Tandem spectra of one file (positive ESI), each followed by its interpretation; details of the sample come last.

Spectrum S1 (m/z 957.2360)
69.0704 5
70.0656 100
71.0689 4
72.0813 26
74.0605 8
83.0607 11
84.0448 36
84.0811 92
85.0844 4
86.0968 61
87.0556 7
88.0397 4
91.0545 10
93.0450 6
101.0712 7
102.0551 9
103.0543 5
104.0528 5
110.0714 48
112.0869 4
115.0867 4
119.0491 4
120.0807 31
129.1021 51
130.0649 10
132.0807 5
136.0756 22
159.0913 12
By mass alone: 132.0807 C9H10N+, 130.0649 C9H8N+, 120.0807 C8H10N+, 110.0714 C5H8N3+, 102.0551 C4H8NO2+, 101.0712 C4H9N2O+, 93.0450 C5H5N2+, 91.0545 C7H7+, 87.0556 C3H7N2O+, 86.0968 C5H12N+, 84.0811 C5H10N+, 84.0448 C4H6NO+, 83.0607 C4H7N2+, 74.0605 C3H8NO+, 72.0813 C4H10N+, 70.0656 C4H8N+, 69.0704 C5H9+. No formula scored well. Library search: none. RT 357 s.

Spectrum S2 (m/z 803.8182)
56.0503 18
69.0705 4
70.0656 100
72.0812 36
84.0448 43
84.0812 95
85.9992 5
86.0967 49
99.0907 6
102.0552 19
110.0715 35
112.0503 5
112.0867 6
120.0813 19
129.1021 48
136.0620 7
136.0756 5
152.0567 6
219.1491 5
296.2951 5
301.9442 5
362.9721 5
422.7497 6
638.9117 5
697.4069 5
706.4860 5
By mass alone: 136.0620 C5H6N5+, 120.0813 C8H10N+, 112.0867 C5H10N3+, 110.0715 C5H8N3+, 102.0552 C4H8NO2+, 86.0967 C5H12N+, 84.0812 C5H10N+, 84.0448 C4H6NO+, 72.0812 C4H10N+, 70.0656 C4H8N+. No formula scored well. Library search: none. RT 374 s.

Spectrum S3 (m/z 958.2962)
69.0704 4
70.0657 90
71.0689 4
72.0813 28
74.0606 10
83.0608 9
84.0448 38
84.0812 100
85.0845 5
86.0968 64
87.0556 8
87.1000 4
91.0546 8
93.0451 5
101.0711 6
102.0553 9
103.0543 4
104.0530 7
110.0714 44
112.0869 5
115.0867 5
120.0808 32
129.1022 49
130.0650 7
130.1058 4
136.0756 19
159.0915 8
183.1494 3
By mass alone: 159.0915 C10H11N2+, 130.0650 C9H8N+, 129.1022 C6H13N2O+, 120.0808 C8H10N+, 115.0867 C5H11N2O+, 110.0714 C5H8N3+, 102.0553 C4H8NO2+, 101.0711 C4H9N2O+, 93.0451 C5H5N2+, 91.0546 C7H7+, 87.0556 C3H7N2O+, 86.0968 C5H12N+, 84.0812 C5H10N+, 84.0448 C4H6NO+, 83.0608 C4H7N2+, 74.0606 C3H8NO+, 72.0813 C4H10N+, 70.0657 C4H8N+. No formula scored well. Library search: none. RT 362 s.

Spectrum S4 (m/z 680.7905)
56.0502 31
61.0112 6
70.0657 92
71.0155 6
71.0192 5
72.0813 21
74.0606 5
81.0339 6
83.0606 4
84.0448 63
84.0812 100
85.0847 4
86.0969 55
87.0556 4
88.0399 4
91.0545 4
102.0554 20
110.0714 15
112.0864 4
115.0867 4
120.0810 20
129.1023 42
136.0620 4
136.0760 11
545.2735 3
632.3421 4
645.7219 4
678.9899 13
By mass alone: 136.0760 C8H10NO+, 129.1023 C6H13N2O+, 120.0810 C8H10N+, 110.0714 C5H8N3+, 102.0554 C4H8NO2+, 86.0969 C5H12N+, 84.0812 C5H10N+, 84.0448 C4H6NO+, 81.0339 C5H5O+, 72.0813 C4H10N+, 70.0657 C4H8N+, 56.0502 C3H6N+. No formula scored well. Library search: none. RT 370 s.

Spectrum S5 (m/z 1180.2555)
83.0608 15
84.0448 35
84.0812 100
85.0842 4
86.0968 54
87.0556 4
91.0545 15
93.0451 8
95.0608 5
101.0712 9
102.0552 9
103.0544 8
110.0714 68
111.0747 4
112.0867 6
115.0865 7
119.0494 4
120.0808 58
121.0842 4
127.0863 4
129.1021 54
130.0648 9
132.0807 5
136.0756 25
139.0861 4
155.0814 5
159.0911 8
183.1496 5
By mass alone: 132.0807 C9H10N+, 130.0648 C9H8N+, 120.0808 C8H10N+, 115.0865 C5H11N2O+, 112.0867 C5H10N3+, 110.0714 C5H8N3+, 103.0544 C8H7+, 102.0552 C4H8NO2+, 101.0712 C4H9N2O+, 93.0451 C5H5N2+, 91.0545 C7H7+, 86.0968 C5H12N+, 84.0812 C5H10N+, 84.0448 C4H6NO+, 83.0608 C4H7N2+. No formula scored well. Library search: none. RT 360 s.

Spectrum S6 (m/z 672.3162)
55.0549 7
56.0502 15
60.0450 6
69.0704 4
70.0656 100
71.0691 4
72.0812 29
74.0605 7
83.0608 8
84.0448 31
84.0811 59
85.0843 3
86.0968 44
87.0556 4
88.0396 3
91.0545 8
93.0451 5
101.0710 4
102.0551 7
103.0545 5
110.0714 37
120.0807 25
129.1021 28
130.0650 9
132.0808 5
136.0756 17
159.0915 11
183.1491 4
By mass alone: 159.0915 C10H11N2+, 132.0808 C9H10N+, 130.0650 C9H8N+, 120.0807 C8H10N+, 110.0714 C5H8N3+, 102.0551 C4H8NO2+, 91.0545 C7H7+, 86.0968 C5H12N+, 84.0811 C5H10N+, 84.0448 C4H6NO+, 83.0608 C4H7N2+, 74.0605 C3H8NO+, 72.0812 C4H10N+, 70.0656 C4H8N+, 60.0450 C2H6NO+, 56.0502 C3H6N+, 55.0549 C4H7+. No formula scored well. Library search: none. RT 357 s.

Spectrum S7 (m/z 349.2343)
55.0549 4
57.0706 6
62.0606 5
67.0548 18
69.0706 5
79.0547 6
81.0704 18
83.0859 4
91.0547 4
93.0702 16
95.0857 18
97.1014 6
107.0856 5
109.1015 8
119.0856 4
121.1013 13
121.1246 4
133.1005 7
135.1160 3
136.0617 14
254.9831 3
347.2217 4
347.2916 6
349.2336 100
C19H34NaO4+; most likely C19H34O4 as [M+Na]+. No structure assigned. Estimated probability 0.87. RT 434 s.
Fragment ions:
55.0549: C4H7+
57.0706: C4H9+
67.0548: C5H7+
69.0706: C5H9+
79.0547: C6H7+
81.0704: C6H9+
83.0859: C6H11+
91.0547: C7H7+
93.0702: C7H9+
95.0857: C7H11+
97.1014: C7H13+
107.0856: C8H11+
109.1015: C8H13+
119.0856: C9H11+
121.1013: C9H13+
133.1005: C10H13+
349.2336: C19H34NaO4+ (precursor)

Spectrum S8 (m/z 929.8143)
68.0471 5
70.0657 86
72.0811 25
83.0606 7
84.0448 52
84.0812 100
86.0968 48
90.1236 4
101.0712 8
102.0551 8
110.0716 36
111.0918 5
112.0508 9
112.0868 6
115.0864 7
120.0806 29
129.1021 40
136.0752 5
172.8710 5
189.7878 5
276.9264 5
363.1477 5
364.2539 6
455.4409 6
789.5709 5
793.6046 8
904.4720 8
By mass alone: 120.0806 C8H10N+, 115.0864 C5H11N2O+, 112.0868 C5H10N3+, 112.0508 C4H6N3O+, 111.0918 C6H11N2+, 110.0716 C5H8N3+, 102.0551 C4H8NO2+, 101.0712 C4H9N2O+, 86.0968 C5H12N+, 84.0812 C5H10N+, 84.0448 C4H6NO+, 83.0606 C4H7N2+, 72.0811 C4H10N+, 70.0657 C4H8N+. No formula scored well. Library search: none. RT 372 s.

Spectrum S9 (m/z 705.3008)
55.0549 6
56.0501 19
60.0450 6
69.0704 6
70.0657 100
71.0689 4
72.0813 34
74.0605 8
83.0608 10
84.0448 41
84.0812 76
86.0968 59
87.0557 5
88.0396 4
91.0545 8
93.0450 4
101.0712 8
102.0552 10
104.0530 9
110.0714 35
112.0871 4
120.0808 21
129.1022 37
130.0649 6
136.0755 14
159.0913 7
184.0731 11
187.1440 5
Ranked ion formulas (unconfirmed): C37H43F2N6O4S+ (score 0.87, explains 100%); C38H45N2O11+ (score 0.08, explains 87%). Top candidate: [M+H]+ of C37H42F2N6O4S. If C37H43F2N6O4S+: peaks explained: 187.1440 C9H19N2O2+, 184.0731 C4H11FN3O4+, 159.0913 C10H11N2+, 136.0755 C8H10NO+, 130.0649 C9H8N+, 129.1022 C6H13N2O+, 120.0808 C8H10N+, 112.0871 C5H10N3+, 110.0714 C5H8N3+, 104.0530 C4H10NS+, 102.0552 C4H8NO2+, 101.0712 C4H9N2O+, 93.0450 C5H5N2+, 91.0545 C7H7+, 88.0396 C3H6NO2+, 87.0557 C3H7N2O+, 86.0968 C5H12N+, 84.0812 C5H10N+, 84.0448 C4H6NO+, 83.0608 C4H7N2+, 74.0605 C3H8NO+, 72.0813 C4H10N+, 70.0657 C4H8N+, 69.0704 C5H9+, 60.0450 C2H6NO+, 56.0501 C3H6N+, 55.0549 C4H7+. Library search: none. RT 362 s.

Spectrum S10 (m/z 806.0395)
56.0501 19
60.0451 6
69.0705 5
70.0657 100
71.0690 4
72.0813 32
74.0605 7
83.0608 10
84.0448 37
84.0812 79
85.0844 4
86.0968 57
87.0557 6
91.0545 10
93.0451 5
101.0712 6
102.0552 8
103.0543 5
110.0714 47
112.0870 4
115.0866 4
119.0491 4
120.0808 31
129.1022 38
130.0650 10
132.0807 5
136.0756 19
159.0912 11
By mass alone: 132.0807 C9H10N+, 130.0650 C9H8N+, 129.1022 C6H13N2O+, 120.0808 C8H10N+, 110.0714 C5H8N3+, 102.0552 C4H8NO2+, 101.0712 C4H9N2O+, 93.0451 C5H5N2+, 91.0545 C7H7+, 87.0557 C3H7N2O+, 86.0968 C5H12N+, 84.0812 C5H10N+, 84.0448 C4H6NO+, 83.0608 C4H7N2+, 74.0605 C3H8NO+, 72.0813 C4H10N+, 70.0657 C4H8N+, 60.0451 C2H6NO+, 56.0501 C3H6N+. No formula scored well. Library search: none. RT 359 s.

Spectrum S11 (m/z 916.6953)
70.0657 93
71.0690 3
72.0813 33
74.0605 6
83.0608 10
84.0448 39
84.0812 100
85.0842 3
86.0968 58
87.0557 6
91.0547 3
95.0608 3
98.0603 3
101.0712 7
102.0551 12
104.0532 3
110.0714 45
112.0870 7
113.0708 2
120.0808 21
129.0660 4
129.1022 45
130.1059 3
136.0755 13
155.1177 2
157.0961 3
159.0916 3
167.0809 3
By mass alone: 129.1022 C6H13N2O+, 120.0808 C8H10N+, 112.0870 C5H10N3+, 110.0714 C5H8N3+, 102.0551 C4H8NO2+, 101.0712 C4H9N2O+, 87.0557 C3H7N2O+, 86.0968 C5H12N+, 84.0812 C5H10N+, 84.0448 C4H6NO+, 83.0608 C4H7N2+, 74.0605 C3H8NO+, 72.0813 C4H10N+, 70.0657 C4H8N+. No formula scored well. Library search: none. RT 369 s.

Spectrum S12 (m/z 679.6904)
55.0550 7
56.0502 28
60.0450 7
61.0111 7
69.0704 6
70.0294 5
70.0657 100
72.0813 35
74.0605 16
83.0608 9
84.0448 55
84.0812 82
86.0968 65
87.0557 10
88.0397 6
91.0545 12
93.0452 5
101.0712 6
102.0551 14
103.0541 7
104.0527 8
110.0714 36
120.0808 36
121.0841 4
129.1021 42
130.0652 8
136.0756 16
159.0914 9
By mass alone: 159.0914 C10H11N2+, 136.0756 C8H10NO+, 130.0652 C9H8N+, 120.0808 C8H10N+, 110.0714 C5H8N3+, 103.0541 C8H7+, 102.0551 C4H8NO2+, 101.0712 C4H9N2O+, 93.0452 C5H5N2+, 91.0545 C7H7+, 88.0397 C3H6NO2+, 87.0557 C3H7N2O+, 86.0968 C5H12N+, 84.0812 C5H10N+, 84.0448 C4H6NO+, 83.0608 C4H7N2+, 74.0605 C3H8NO+, 72.0813 C4H10N+, 70.0657 C4H8N+, 70.0294 C3H4NO+, 69.0704 C5H9+, 60.0450 C2H6NO+, 56.0502 C3H6N+, 55.0550 C4H7+. No formula scored well. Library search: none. RT 362 s.

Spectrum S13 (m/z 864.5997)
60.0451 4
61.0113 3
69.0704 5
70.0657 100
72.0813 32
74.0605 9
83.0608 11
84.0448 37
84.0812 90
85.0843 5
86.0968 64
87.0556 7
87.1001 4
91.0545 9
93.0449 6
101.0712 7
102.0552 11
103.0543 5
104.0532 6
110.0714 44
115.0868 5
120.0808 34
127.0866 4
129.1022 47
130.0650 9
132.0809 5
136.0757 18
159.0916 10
By mass alone: 159.0916 C10H11N2+, 136.0757 C8H10NO+, 130.0650 C9H8N+, 120.0808 C8H10N+, 115.0868 C5H11N2O+, 110.0714 C5H8N3+, 103.0543 C8H7+, 102.0552 C4H8NO2+, 101.0712 C4H9N2O+, 93.0449 C5H5N2+, 91.0545 C7H7+, 87.0556 C3H7N2O+, 86.0968 C5H12N+, 84.0812 C5H10N+, 84.0448 C4H6NO+, 83.0608 C4H7N2+, 74.0605 C3H8NO+, 72.0813 C4H10N+, 70.0657 C4H8N+. No formula scored well. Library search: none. RT 364 s.

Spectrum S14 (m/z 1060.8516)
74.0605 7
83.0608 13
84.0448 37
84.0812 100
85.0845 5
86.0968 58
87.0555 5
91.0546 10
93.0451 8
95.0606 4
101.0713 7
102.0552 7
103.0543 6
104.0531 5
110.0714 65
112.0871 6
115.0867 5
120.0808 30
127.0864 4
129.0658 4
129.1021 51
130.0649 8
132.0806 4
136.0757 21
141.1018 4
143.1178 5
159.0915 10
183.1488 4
By mass alone: 159.0915 C10H11N2+, 136.0757 C8H10NO+, 130.0649 C9H8N+, 120.0808 C8H10N+, 112.0871 C5H10N3+, 110.0714 C5H8N3+, 103.0543 C8H7+, 102.0552 C4H8NO2+, 101.0713 C4H9N2O+, 93.0451 C5H5N2+, 91.0546 C7H7+, 86.0968 C5H12N+, 84.0812 C5H10N+, 84.0448 C4H6NO+, 83.0608 C4H7N2+, 74.0605 C3H8NO+. No formula scored well. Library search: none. RT 360 s.

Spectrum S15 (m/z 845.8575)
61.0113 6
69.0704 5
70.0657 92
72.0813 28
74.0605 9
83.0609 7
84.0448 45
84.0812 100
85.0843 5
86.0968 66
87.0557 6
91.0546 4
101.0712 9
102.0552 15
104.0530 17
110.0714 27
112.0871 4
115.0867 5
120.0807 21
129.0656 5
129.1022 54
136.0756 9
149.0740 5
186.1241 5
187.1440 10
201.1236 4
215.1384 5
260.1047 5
By mass alone: 129.1022 C6H13N2O+, 129.0656 C5H9N2O2+, 120.0807 C8H10N+, 110.0714 C5H8N3+, 102.0552 C4H8NO2+, 101.0712 C4H9N2O+, 87.0557 C3H7N2O+, 86.0968 C5H12N+, 84.0812 C5H10N+, 84.0448 C4H6NO+, 83.0609 C4H7N2+, 74.0605 C3H8NO+, 72.0813 C4H10N+, 70.0657 C4H8N+, 69.0704 C5H9+. No formula scored well. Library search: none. RT 368 s.

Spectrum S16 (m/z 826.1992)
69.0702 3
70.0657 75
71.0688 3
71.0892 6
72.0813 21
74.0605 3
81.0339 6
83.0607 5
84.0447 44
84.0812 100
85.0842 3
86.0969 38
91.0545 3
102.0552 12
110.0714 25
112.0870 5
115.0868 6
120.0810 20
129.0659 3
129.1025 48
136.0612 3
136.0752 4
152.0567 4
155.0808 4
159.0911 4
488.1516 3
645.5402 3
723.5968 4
By mass alone: 129.1025 C6H13N2O+, 120.0810 C8H10N+, 115.0868 C5H11N2O+, 112.0870 C5H10N3+, 110.0714 C5H8N3+, 102.0552 C4H8NO2+, 86.0969 C5H12N+, 84.0812 C5H10N+, 84.0447 C4H6NO+, 81.0339 C5H5O+, 72.0813 C4H10N+, 70.0657 C4H8N+. No formula scored well. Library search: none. RT 373 s.

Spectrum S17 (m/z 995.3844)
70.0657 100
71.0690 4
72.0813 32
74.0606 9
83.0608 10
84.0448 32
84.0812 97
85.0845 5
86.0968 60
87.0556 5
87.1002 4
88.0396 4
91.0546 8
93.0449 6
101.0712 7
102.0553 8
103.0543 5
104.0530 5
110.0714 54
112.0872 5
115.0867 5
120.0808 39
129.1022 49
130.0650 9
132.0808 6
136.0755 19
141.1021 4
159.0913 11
By mass alone: 159.0913 C10H11N2+, 132.0808 C9H10N+, 130.0650 C9H8N+, 129.1022 C6H13N2O+, 120.0808 C8H10N+, 115.0867 C5H11N2O+, 110.0714 C5H8N3+, 102.0553 C4H8NO2+, 101.0712 C4H9N2O+, 93.0449 C5H5N2+, 91.0546 C7H7+, 87.0556 C3H7N2O+, 86.0968 C5H12N+, 84.0812 C5H10N+, 84.0448 C4H6NO+, 83.0608 C4H7N2+, 74.0606 C3H8NO+, 72.0813 C4H10N+, 70.0657 C4H8N+. No formula scored well. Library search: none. RT 360 s.

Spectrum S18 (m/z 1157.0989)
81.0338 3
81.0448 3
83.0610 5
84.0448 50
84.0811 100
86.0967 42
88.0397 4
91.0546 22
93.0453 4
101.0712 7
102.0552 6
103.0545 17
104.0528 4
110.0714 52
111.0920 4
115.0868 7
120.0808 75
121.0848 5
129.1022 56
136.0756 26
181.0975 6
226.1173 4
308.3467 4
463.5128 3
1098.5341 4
By mass alone: 129.1022 C6H13N2O+, 120.0808 C8H10N+, 115.0868 C5H11N2O+, 110.0714 C5H8N3+, 103.0545 C8H7+, 102.0552 C4H8NO2+, 101.0712 C4H9N2O+, 91.0546 C7H7+, 86.0967 C5H12N+, 84.0811 C5H10N+, 84.0448 C4H6NO+. No formula scored well. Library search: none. RT 372 s.

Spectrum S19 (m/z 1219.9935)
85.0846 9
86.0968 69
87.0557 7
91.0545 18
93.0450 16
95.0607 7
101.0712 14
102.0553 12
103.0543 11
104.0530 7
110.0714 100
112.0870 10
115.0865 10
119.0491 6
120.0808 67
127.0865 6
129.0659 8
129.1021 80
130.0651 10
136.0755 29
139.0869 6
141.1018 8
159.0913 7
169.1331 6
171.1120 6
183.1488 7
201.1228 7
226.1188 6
By mass alone: 159.0913 C10H11N2+, 139.0869 C7H11N2O+, 130.0651 C9H8N+, 129.0659 C5H9N2O2+, 120.0808 C8H10N+, 115.0865 C5H11N2O+, 112.0870 C5H10N3+, 110.0714 C5H8N3+, 103.0543 C8H7+, 102.0553 C4H8NO2+, 101.0712 C4H9N2O+, 95.0607 C5H7N2+, 93.0450 C5H5N2+, 91.0545 C7H7+, 87.0557 C3H7N2O+, 86.0968 C5H12N+. No formula scored well. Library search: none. RT 364 s.

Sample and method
Species: Mus musculus
Mass spectrometer: Q Exactive Plus
Run details: time: 17 days after infection; method: C8 column, positive mode, Q Exactive Plus; strain: C3H/HeJ; material: oesophagus; treatment: infected, benznidazole; health: acute Chagas disease
Study: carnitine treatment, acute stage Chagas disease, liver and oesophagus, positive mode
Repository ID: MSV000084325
